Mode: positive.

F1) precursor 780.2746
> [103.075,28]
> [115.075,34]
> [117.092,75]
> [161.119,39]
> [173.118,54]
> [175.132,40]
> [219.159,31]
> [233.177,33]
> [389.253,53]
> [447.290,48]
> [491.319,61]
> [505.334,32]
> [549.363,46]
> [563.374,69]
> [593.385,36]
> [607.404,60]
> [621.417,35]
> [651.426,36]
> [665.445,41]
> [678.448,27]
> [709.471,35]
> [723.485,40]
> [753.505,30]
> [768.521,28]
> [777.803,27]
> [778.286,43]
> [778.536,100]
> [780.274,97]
Small ions: 117.092 C6H13O2+. Retention 10.0 min.

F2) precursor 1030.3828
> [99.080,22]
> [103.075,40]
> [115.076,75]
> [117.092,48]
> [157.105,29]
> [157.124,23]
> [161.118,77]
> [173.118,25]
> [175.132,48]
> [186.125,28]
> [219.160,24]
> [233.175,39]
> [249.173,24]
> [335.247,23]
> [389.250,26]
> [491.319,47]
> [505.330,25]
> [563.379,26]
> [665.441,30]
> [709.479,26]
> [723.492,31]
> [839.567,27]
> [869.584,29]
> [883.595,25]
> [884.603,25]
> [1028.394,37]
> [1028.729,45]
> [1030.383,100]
Small ions: 117.092 C6H13O2+, 115.076 C6H11O2+. Retention 10.4 min.

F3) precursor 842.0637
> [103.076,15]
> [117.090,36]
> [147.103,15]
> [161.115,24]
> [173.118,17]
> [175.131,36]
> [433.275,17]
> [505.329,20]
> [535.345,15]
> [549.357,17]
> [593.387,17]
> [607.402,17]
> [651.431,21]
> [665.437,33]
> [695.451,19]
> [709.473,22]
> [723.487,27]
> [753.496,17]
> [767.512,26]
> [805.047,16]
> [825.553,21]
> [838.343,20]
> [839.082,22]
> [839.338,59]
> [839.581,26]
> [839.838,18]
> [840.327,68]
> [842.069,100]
Small ions: 103.076 C5H11O2+. Retention 10.5 min.

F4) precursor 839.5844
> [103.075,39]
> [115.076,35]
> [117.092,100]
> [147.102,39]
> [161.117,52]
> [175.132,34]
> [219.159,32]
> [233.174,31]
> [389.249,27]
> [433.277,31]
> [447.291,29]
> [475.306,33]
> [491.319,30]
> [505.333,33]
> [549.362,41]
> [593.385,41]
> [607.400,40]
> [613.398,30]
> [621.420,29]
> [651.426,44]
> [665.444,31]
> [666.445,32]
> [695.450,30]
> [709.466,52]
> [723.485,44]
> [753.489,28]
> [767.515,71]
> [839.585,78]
Small ions: 147.102 C7H15O3+, 117.092 C6H13O2+, 115.076 C6H11O2+. Retention 10.5 min.

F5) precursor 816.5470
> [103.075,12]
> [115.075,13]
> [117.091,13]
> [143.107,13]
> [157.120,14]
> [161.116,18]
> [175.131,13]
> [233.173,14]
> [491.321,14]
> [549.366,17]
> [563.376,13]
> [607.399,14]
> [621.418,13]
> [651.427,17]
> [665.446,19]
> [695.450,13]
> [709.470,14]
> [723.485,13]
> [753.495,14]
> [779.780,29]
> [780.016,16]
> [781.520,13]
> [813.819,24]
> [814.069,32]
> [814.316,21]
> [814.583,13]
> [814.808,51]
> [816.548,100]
Small ions: 143.107 C8H15O2+. Retention 10.8 min.

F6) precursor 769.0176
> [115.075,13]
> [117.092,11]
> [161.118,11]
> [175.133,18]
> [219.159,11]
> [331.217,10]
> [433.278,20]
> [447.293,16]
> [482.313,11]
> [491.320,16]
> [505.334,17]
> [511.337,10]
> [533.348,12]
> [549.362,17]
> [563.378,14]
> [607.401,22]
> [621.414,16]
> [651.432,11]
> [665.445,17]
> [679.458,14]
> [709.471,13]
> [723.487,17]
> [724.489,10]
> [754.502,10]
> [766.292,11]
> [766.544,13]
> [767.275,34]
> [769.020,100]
Small ions: 117.092 C6H13O2+. Retention 10.9 min.

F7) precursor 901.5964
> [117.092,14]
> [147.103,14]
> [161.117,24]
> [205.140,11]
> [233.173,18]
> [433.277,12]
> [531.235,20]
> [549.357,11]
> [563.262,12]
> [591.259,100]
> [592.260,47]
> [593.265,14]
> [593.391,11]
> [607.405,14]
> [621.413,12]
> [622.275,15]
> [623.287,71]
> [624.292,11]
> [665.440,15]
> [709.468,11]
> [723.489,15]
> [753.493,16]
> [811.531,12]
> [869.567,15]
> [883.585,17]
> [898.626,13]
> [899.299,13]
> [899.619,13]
Losses from the precursor: H2O to 883.585, CH4O to 869.567. Small ions: 117.092 C6H13O2+. Retention 11.7 min.

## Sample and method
MS platform: maXis
Run type: blank
Study: Cyanobacteria Plate 32 33 34
Tags: cyanobacterial extracts
Accession: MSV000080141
